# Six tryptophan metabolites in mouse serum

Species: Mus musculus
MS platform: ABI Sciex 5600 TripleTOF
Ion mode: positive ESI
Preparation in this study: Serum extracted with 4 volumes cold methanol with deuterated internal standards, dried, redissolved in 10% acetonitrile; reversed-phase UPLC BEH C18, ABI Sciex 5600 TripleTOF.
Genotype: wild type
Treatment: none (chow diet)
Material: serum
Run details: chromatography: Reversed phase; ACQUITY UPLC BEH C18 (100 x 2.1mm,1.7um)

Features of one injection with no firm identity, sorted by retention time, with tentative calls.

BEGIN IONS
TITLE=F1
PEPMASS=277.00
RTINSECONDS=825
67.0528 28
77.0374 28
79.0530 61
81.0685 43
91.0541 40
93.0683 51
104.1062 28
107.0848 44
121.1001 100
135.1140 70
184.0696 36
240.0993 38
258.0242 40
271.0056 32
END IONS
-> By mass alone: 91.0541 C7H7+. Possible markers: 91.0541 (benzyl or tropylium). No formula scored well. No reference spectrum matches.

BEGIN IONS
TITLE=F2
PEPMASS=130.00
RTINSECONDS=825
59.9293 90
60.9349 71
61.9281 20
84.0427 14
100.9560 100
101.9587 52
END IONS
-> Reads as inorganic or metal-containing ion.

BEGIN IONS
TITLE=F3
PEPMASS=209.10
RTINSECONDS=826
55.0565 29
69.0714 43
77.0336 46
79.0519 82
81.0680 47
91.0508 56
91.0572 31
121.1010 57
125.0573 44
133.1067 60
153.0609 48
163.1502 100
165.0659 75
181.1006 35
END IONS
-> Reads as inorganic or metal-containing ion. A better scan would help confirm this.
